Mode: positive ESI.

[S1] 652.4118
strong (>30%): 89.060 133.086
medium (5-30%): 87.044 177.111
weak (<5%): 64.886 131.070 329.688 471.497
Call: Main product ions: 133.086 C6H13O3+, 131.070 C6H11O3+, 89.060 C4H9O2+, 87.044 C4H7O2+. [M+NH4]+ of C28H58O15, probably HO-PEG14-OH, OCCOCCOCCOCCOCCOCCOCCOCCOCCOCCOCCOCCOCCOCCO. Class: Organooxygen compounds. Elutes at 3.1 min.
Ranked candidates for C28H58O15 [M+NH4]+: HO-PEG14-OH, OCCOCCOCCOCCOCCOCCOCCOCCOCCOCCOCCOCCOCCOCCO, p=86%; something else, p=14%

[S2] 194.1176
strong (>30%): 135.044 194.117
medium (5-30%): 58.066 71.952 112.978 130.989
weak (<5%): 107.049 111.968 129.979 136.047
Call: Fragments: 135.044 C8H7O2+, 107.049 C7H7O+, 58.066 C3H8N+. Ion C11H16NO2+, likely [M]+ of C11H16NO2; structure open. Elutes at 3.2 min.
Ranked candidates for C11H16NO2 [M]+: (4-carboxyphenyl)methyl-trimethylazanium, C[N+](C)(C)Cc1ccc(C(=O)O)cc1, p=48%; (3-carboxyphenyl)methyl-trimethylazanium, C[N+](C)(C)Cc1cccc(C(=O)O)c1, p=3%; something else, p=49%

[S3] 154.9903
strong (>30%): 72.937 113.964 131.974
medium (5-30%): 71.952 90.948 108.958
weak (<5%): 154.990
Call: Likely inorganic or metal-containing ion. Elutes at 3.2 min.

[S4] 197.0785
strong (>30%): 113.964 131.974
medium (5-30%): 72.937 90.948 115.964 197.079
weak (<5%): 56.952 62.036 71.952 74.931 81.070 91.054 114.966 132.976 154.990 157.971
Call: Likely inorganic or metal-containing ion. Elutes at 3.4 min.

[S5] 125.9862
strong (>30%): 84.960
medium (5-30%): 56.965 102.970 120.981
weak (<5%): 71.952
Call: Likely calcium adduct ion: CaC3H4NO2+. Elutes at 3.4 min.

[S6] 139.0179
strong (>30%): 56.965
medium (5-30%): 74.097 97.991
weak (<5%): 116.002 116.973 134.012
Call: Likely inorganic or metal-containing ion. Elutes at 3.5 min.

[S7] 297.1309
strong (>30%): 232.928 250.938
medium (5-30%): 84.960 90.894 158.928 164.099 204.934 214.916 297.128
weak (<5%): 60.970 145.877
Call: Likely inorganic or metal-containing ion. Elutes at 3.5 min.

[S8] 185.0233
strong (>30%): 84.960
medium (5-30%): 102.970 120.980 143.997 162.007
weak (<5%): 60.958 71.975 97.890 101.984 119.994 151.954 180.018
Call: Likely calcium adduct ion: CaC5H9N2O3+. Elutes at 3.6 min.

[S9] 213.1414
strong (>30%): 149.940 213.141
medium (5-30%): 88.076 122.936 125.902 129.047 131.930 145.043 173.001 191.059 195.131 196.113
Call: Losses from the precursor: H2O to 195.131. Elutes at 3.6 min.

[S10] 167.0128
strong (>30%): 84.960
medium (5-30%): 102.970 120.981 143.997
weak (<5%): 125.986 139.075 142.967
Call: Likely inorganic or metal-containing ion. Elutes at 3.6 min.

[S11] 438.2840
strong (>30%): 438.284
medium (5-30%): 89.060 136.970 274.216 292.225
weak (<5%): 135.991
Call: Best ion formula, uncertain: C24H40NO6+. Elutes at 3.6 min.

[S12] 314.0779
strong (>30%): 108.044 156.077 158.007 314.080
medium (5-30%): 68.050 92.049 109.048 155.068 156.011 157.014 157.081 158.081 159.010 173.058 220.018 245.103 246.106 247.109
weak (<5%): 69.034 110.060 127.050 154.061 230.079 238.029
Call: Small ions: 156.077 C6H10N3O2+, 108.044 C6H6NO+, 92.049 C6H6N+, 68.050 C4H6N+. Elutes at 3.7 min.

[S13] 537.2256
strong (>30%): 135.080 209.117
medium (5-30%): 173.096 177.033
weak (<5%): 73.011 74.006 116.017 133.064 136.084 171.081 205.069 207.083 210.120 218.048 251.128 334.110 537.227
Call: Best ion formula, uncertain: C26H37N2O8S+. Elutes at 3.7 min.

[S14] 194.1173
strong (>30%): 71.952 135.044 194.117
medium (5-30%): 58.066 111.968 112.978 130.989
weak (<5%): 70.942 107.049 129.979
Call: Ion C11H16NO2+, likely [M]+ of C11H16NO2; structure open. Elutes at 3.7 min.
Ranked candidates for C11H16NO2 [M]+: (4-carboxyphenyl)methyl-trimethylazanium, C[N+](C)(C)Cc1ccc(C(=O)O)cc1, p=48%; (3-carboxyphenyl)methyl-trimethylazanium, C[N+](C)(C)Cc1cccc(C(=O)O)c1, p=3%; something else, p=49%

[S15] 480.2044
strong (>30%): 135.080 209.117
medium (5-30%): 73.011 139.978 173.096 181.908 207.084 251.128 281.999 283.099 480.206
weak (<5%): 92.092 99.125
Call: Tentative formulas, best first: C24H34NO7S+, score 0.76. Small ions: 135.080 C9H11O+. Elutes at 3.7 min.

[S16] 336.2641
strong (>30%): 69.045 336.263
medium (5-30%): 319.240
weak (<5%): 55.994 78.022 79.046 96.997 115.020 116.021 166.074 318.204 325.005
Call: Ion C19H34N3O2+, likely [M+H]+ of C19H33N3O2; structure open. This scan alone may not settle the call. Elutes at 3.7 min.

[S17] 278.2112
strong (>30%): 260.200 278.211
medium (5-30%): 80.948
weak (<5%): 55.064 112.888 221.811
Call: Ion C17H28NO2+, likely [M+H]+ of C17H27NO2; structure open. Elutes at 3.8 min.
Ranked candidates for C17H27NO2 [M+H]+: CC1CC(O)C23CC4CN(C)CCC4C2C(=O)CC3C1, p=11%; CC1CC2CC(=O)C3CCCN4CCCCC23C4(O)C1, p=5%; something else, p=84%

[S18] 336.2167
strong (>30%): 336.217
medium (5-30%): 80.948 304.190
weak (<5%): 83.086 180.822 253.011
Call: Ion C19H30NO4+, likely [M+H]+ of C19H29NO4; structure open. Elutes at 3.8 min.
Ranked candidates for C19H29NO4 [M+H]+: CCCC(=O)C1=C(N2CCCCC2)CC(C)(C)C(C(=O)OC)C1=O, p=33%; CCCCc1ccc(C(OC)OC)c(C=CC(=O)OCC(C)C)n1, p=4%; methyl 12-(4-hydroxyanilino)-12-oxododecanoate, COC(=O)CCCCCCCCCCC(=O)Nc1ccc(O)cc1, p=4%; something else, p=59%

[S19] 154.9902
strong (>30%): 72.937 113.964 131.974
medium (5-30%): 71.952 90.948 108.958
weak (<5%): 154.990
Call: Likely inorganic or metal-containing ion. Elutes at 3.9 min.

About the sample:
Species: Homo sapiens
Instrument: Q Exactive
Sample metadata: time: Visit1; clinical group: sleep deprivation; method: C18 positive mode Q Exactive; sampling clock time: 17:20; extract: methanol-water (4:1); material: blood plasma
Dataset: ONR Primary - Human-Plasma
Tags: GNPS, metabolomics, sleep, humans
